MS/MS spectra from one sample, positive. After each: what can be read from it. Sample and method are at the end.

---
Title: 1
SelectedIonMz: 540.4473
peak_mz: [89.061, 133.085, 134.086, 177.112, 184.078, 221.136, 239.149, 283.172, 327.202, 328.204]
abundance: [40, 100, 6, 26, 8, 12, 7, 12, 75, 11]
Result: Ion formula C28H62NO8+; adduct and structure open. This scan alone may not settle the call. Confidence 0.96. Elutes at 510 s.
Assigned peaks: m/z 327.202 C14H31O8+; m/z 239.149 C10H23O6+

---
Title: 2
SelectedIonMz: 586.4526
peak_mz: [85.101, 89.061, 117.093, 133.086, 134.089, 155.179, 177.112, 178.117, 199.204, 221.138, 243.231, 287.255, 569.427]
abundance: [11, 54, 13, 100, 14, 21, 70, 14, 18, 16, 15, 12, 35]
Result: Tentatively CCCCCCCCCCCOCCOCCOCCOCCOCCOCCOCCOCCOCCO or a related isomer (C29H60O10, [M+NH4]+). Likely class: Organooxygen compounds. Confidence 0.68. Elutes at 448 s.
Assigned peaks: m/z 569.427 C29H61O10+ (loss of NH3); m/z 243.231 C15H31O2+; m/z 221.138 C10H21O5+; m/z 177.112 C8H17O4+; m/z 155.179 C11H23+; m/z 133.086 C6H13O3+; m/z 85.101 C6H13+
Ranked candidates for C29H60O10 [M+NH4]+: CCCCCCCCCCCOCCOCCOCCOCCOCCOCCOCCOCCOCCO: 0.68; not listed: 0.32

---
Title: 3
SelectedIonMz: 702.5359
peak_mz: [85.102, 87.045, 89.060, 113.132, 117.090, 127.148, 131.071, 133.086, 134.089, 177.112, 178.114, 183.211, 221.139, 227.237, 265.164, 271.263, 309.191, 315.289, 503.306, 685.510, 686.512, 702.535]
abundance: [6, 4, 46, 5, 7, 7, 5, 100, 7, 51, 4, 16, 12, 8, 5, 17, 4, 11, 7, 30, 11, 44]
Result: Tentatively CCCCCCCCCCCCCOCCOCCOCCOCCOCCOCCOCCOCCOCCOCCOCCO or a related isomer (C35H72O12, [M+NH4]+). Likely class: Organooxygen compounds. Confidence 0.52. Elutes at 490 s.
Assigned peaks: m/z 702.535 C35H76NO12+ precursor; m/z 685.510 C35H73O12+ (loss of NH3); m/z 503.306 C22H47O12+; m/z 315.289 C19H39O3+; m/z 309.191 C14H29O7+; m/z 271.263 C17H35O2+; m/z 265.164 C12H25O6+; m/z 227.237 C15H31O+; m/z 221.139 C10H21O5+; m/z 183.211 C13H27+; m/z 177.112 C8H17O4+; m/z 133.086 C6H13O3+; m/z 131.071 C6H11O3+; m/z 127.148 C9H19+; m/z 117.090 C6H13O2+; m/z 113.132 C8H17+; m/z 89.060 C4H9O2+; m/z 87.045 C4H7O2+; m/z 85.102 C6H13+
Ranked candidates for C35H72O12 [M+NH4]+: CCCCCCCCCCCCCOCCOCCOCCOCCOCCOCCOCCOCCOCCOCCOCCO: 0.41; CC(C)CCCCCCCCCCOCCOCCOCCOCCOCCOCCOCCOCCOCCOCCOCCO: 0.07; not listed: 0.52

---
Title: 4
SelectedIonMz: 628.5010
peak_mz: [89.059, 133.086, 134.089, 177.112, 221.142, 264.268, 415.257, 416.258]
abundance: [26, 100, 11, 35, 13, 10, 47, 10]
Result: Ion C32H70NO10+, likely [M+NH4]+ of C32H66O10; structure open. Confidence 0.76. Elutes at 508 s.
Assigned peaks: m/z 264.268 C18H34N+; m/z 221.142 C13H19NO2+•; m/z 177.112 C8H17O4+; m/z 133.086 C6H13O3+; m/z 89.059 C4H9O2+
Ranked candidates for C32H66O10 [M+NH4]+: CCCCCCCCCCCCCCOCCOCCOCCOCCOCCOCCOCCOCCOCCO: 0.29; CCCCCCCCCCCCC(C)OCCOCCOCCOCCOCCOCCOCCOCCOCCO (in silico): 0.04; not listed: 0.67

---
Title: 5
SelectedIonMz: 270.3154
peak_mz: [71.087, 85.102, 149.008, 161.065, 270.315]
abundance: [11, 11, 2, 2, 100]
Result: Ion formula C18H40N+; adduct and structure open. Elutes at 472 s.

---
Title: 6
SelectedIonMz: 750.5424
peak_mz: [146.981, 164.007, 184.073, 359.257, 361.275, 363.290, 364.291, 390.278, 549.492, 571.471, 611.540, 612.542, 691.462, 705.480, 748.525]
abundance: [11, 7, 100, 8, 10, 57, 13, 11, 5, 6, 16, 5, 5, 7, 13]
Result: Best ion formula, uncertain: C43H77NO7P+. Elutes at 623 s.
Assigned peaks: m/z 611.540 C41H71O3+; m/z 571.471 C37H63O4+; m/z 363.290 C23H39O3+; m/z 361.275 C23H37O3+; m/z 359.257 C23H35O3+; m/z 184.073 C5H15NO4P+

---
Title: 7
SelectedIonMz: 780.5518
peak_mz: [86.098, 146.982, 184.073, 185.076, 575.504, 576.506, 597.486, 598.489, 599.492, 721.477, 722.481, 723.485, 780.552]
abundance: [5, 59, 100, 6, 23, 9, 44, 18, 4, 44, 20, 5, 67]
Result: Best ion formula, uncertain: C42H80NNaO8P+. Confidence 0.62. Elutes at 619 s.
Assigned peaks: m/z 780.552 C42H80NNaO8P+ precursor; m/z 721.477 C39H71NaO8P+ (loss of C3H9N); m/z 146.982 C2H5NaO4P+

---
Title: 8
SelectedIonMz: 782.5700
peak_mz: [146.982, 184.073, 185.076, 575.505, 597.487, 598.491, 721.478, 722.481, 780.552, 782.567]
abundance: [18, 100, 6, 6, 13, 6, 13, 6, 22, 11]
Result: Best ion formula, uncertain: C44H81NO8P+. Confidence 0.70. Elutes at 616 s.
Assigned peaks: m/z 782.567 C44H81NO8P+ precursor; m/z 575.505 C37H67O4+; m/z 184.073 C5H15NO4P+

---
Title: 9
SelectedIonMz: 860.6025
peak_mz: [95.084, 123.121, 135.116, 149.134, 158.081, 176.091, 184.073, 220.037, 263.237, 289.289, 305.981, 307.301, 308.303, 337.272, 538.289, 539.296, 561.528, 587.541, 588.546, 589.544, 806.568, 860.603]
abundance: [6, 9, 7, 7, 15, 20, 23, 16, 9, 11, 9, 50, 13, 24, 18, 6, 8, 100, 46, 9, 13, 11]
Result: Mass differences fit 3 H2O to 806.568. Small ions: 158.081 C7H12NO3+. Elutes at 611 s.

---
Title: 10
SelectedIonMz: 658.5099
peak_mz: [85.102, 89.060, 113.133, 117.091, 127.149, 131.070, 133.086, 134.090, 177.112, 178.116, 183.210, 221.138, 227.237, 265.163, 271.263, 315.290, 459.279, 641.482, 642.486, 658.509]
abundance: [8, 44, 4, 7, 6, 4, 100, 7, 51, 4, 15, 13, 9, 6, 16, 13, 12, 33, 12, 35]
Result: Tentatively C13-Alcohol-10-ethoxylate, CCCCCCCCCCCCCOCCOCCOCCOCCOCCOCCOCCOCCOCCOCCO or a related isomer (C33H68O11, [M+NH4]+). Confidence 0.52. Elutes at 491 s.
Assigned peaks: m/z 658.509 C33H72NO11+ precursor; m/z 641.482 C33H69O11+ (loss of NH3); m/z 459.279 C20H43O11+; m/z 315.290 C19H39O3+; m/z 271.263 C17H35O2+; m/z 265.163 C12H25O6+; m/z 227.237 C15H31O+; m/z 221.138 C10H21O5+; m/z 183.210 C13H27+; m/z 177.112 C8H17O4+; m/z 133.086 C6H13O3+; m/z 131.070 C6H11O3+; m/z 127.149 C9H19+; m/z 117.091 C6H13O2+; m/z 113.133 C8H17+; m/z 89.060 C4H9O2+; m/z 85.102 C6H13+
Ranked candidates for C33H68O11 [M+NH4]+: C13-Alcohol-10-ethoxylate, CCCCCCCCCCCCCOCCOCCOCCOCCOCCOCCOCCOCCOCCOCCO: 0.40; CC(C)CCCCCCCCCCOCCOCCOCCOCCOCCOCCOCCOCCOCCOCCO: 0.07; not listed: 0.53

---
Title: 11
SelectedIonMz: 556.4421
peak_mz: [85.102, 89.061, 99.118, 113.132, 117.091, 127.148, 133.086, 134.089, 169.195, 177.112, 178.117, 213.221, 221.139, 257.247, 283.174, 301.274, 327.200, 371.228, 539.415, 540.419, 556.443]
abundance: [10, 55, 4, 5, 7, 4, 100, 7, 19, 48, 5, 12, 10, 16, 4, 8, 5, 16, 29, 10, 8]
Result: Tentatively Octaethylene glycol monododecyl ether, CCCCCCCCCCCCOCCOCCOCCOCCOCCOCCOCCOCCO or a related isomer (C28H58O9, [M+NH4]+). Likely class: Organooxygen compounds. Confidence 0.56. Elutes at 470 s.
Assigned peaks: m/z 556.443 C28H62NO9+ precursor; m/z 539.415 C28H59O9+ (loss of NH3); m/z 371.228 C16H35O9+; m/z 327.200 C14H31O8+; m/z 301.274 C18H37O3+; m/z 283.174 C12H27O7+; m/z 257.247 C16H33O2+; m/z 221.139 C10H21O5+; m/z 213.221 C14H29O+; m/z 177.112 C8H17O4+; m/z 169.195 C12H25+; m/z 133.086 C6H13O3+; m/z 127.148 C9H19+; m/z 117.091 C6H13O2+; m/z 113.132 C8H17+; m/z 99.118 C7H15+; m/z 89.061 C4H9O2+; m/z 85.102 C6H13+
Ranked candidates for C28H58O9 [M+NH4]+: Octaethylene glycol monododecyl ether, CCCCCCCCCCCCOCCOCCOCCOCCOCCOCCOCCOCCO: 0.56; not listed: 0.44

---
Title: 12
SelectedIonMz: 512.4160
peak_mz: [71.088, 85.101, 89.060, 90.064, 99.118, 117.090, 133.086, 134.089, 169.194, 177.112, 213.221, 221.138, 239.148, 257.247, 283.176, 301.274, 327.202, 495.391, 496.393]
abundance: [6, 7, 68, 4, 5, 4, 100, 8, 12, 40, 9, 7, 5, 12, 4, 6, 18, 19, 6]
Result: Tentatively Dodecylheptaglycol, CCCCCCCCCCCCOCCOCCOCCOCCOCCOCCOCCO or a related isomer (C26H54O8, [M+NH4]+). Confidence 0.68. Elutes at 472 s.
Assigned peaks: m/z 495.391 C26H55O8+ (loss of NH3); m/z 327.202 C14H31O8+; m/z 283.176 C12H27O7+; m/z 257.247 C16H33O2+; m/z 239.148 C10H23O6+; m/z 221.138 C10H21O5+; m/z 213.221 C14H29O+; m/z 177.112 C8H17O4+; m/z 133.086 C6H13O3+; m/z 117.090 C6H13O2+; m/z 89.060 C4H9O2+; m/z 85.101 C6H13+
Ranked candidates for C26H54O8 [M+NH4]+: Dodecylheptaglycol, CCCCCCCCCCCCOCCOCCOCCOCCOCCOCCOCCO: 0.68; not listed: 0.32

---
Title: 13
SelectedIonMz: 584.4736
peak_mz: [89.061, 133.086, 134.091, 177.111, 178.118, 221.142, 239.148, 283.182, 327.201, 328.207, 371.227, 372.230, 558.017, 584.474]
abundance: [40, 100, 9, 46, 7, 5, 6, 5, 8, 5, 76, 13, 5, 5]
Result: Tentatively CCCCCCCCCCCCCCOCCOCCOCCOCCOCCOCCOCCOCCO or a related isomer (C30H62O9, [M+NH4]+). Likely class: Organooxygen compounds. This scan alone may not settle the call. Confidence 0.55. Elutes at 509 s.
Assigned peaks: m/z 584.474 C30H66NO9+ precursor; m/z 371.227 C16H35O9+; m/z 327.201 C14H31O8+; m/z 239.148 C10H23O6+; m/z 133.086 C6H13O3+
Ranked candidates for C30H62O9 [M+NH4]+: CCCCCCCCCCCCCCOCCOCCOCCOCCOCCOCCOCCOCCO: 0.55; not listed: 0.45

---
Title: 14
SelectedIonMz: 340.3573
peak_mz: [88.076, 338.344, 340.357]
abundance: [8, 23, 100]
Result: Ion formula C22H46NO+; adduct and structure open. This scan alone may not settle the call. Elutes at 601 s.

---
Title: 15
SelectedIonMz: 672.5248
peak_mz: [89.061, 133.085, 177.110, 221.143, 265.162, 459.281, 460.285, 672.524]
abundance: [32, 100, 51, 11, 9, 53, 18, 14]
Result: Ion C34H74NO11+, likely [M+NH4]+ of C34H70O11; structure open. Confidence 0.89. Elutes at 506 s.
Assigned peaks: m/z 672.524 C34H74NO11+ precursor; m/z 459.281 C20H43O11+; m/z 133.085 C6H13O3+; m/z 89.061 C4H9O2+
Ranked candidates for C34H70O11 [M+NH4]+: CCCCCCCCCCCCCCOCCOCCOCCOCCOCCOCCOCCOCCOCCOCCO: 0.28; CCCCCCCCCCCCC(C)OCCOCCOCCOCCOCCOCCOCCOCCOCCOCCO (in silico): 0.05; not listed: 0.67

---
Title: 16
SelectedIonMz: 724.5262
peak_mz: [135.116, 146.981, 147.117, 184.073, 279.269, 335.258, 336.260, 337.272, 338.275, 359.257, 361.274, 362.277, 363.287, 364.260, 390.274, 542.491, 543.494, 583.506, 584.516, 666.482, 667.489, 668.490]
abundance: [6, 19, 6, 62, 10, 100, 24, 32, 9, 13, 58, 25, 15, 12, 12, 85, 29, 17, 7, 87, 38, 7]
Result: Best ion formula, uncertain: C41H75NO7P+. Confidence 0.58. Elutes at 547 s.
Assigned peaks: m/z 666.482 C38H69NO6P+ (loss of C3H6O); m/z 584.516 C35H71NO3P+; m/z 583.506 C39H67O3+; m/z 390.274 C24H38O4+•; m/z 364.260 C18H39NO4P+; m/z 361.274 C23H37O3+; m/z 359.257 C23H35O3+; m/z 337.272 C21H37O3+; m/z 335.258 C21H35O3+; m/z 279.269 C19H35O+; m/z 184.073 C5H15NO4P+; m/z 147.117 C11H15+

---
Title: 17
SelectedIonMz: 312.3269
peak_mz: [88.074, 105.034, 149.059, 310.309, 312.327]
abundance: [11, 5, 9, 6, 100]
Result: Ion formula C20H42NO+; adduct and structure open. This scan alone may not settle the call. Elutes at 565 s.

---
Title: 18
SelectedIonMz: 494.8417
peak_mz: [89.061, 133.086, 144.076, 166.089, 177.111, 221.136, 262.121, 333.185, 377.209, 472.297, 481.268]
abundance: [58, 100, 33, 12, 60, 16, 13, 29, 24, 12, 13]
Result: Small ions: 144.076 C5H10N3O2+, 133.086 C6H13O3+. Possible markers: 133.086 (polyethylene glycol unit). Elutes at 484 s.

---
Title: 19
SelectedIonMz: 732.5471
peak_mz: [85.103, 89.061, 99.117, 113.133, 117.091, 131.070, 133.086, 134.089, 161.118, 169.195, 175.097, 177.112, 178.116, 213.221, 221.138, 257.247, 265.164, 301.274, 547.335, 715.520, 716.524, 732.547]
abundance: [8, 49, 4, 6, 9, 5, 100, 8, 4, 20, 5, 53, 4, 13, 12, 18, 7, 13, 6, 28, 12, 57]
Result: Tentatively CCCCCCCCCCCCOCCOCCOCCOCCOCCOCCOCCOCCOCCOCCOCCOCCO or a related isomer (C36H74O13, [M+NH4]+). Confidence 0.52. Elutes at 467 s.
Assigned peaks: m/z 732.547 C36H78NO13+ precursor; m/z 715.520 C36H75O13+ (loss of NH3); m/z 547.335 C24H51O13+; m/z 301.274 C18H37O3+; m/z 265.164 C12H25O6+; m/z 257.247 C16H33O2+; m/z 221.138 C10H21O5+; m/z 213.221 C14H29O+; m/z 177.112 C8H17O4+; m/z 175.097 C8H15O4+; m/z 169.195 C12H25+; m/z 161.118 C8H17O3+; m/z 133.086 C6H13O3+; m/z 131.070 C6H11O3+; m/z 117.091 C6H13O2+; m/z 113.133 C8H17+; m/z 99.117 C7H15+; m/z 89.061 C4H9O2+
Ranked candidates for C36H74O13 [M+NH4]+: CCCCCCCCCCCCOCCOCCOCCOCCOCCOCCOCCOCCOCCOCCOCCOCCO: 0.42; not listed: 0.58

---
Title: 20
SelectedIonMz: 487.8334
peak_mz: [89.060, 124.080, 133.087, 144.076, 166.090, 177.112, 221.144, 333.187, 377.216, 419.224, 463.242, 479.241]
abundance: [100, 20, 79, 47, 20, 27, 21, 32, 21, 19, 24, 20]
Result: Small ions: 144.076 C5H10N3O2+, 89.060 C4H9O2+. Possible markers: 89.060 (polyethylene glycol unit). Elutes at 464 s.

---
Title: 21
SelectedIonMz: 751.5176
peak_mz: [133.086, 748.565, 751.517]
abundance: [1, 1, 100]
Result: Ion C37H76NaO13+, likely [M+Na]+ of C37H76O13; structure open. Likely class: Organooxygen compounds. This ion alone may not settle the call. Confidence 0.89. Elutes at 488 s.
Assigned peaks: m/z 751.517 C37H76NaO13+ precursor; m/z 133.086 C6H13O3+

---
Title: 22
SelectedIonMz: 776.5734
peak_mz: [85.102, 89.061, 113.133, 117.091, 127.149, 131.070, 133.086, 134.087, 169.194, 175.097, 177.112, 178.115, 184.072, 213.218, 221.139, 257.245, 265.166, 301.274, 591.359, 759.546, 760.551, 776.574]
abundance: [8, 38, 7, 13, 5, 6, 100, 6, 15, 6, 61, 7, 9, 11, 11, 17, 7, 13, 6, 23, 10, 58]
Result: Tentatively CCCCCCCCCCCCOCCOCCOCCOCCOCCOCCOCCOCCOCCOCCOCCOCCOCCO or a related isomer (C38H78O14, [M+NH4]+). Confidence 0.52. Elutes at 468 s.
Assigned peaks: m/z 776.574 C38H82NO14+ precursor; m/z 759.546 C38H79O14+ (loss of NH3); m/z 591.359 C26H55O14+; m/z 301.274 C18H37O3+; m/z 265.166 C12H25O6+; m/z 221.139 C10H21O5+; m/z 177.112 C8H17O4+; m/z 175.097 C8H15O4+; m/z 169.194 C12H25+; m/z 133.086 C6H13O3+; m/z 131.070 C6H11O3+; m/z 127.149 C9H19+; m/z 117.091 C6H13O2+; m/z 113.133 C8H17+; m/z 89.061 C4H9O2+; m/z 85.102 C6H13+
Ranked candidates for C38H78O14 [M+NH4]+: CCCCCCCCCCCCOCCOCCOCCOCCOCCOCCOCCOCCOCCOCCOCCOCCOCCO: 0.37; not listed: 0.63

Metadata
Source given for the study: food metagenome
Instrument: maXis
Method: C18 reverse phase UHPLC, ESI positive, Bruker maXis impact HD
Setting: solid material, frozen
Extract: ethanol-water (19:1)
Material: Veal_NS_raw
Dataset: GFOP - Food - Beverage - Data set 1
Keywords: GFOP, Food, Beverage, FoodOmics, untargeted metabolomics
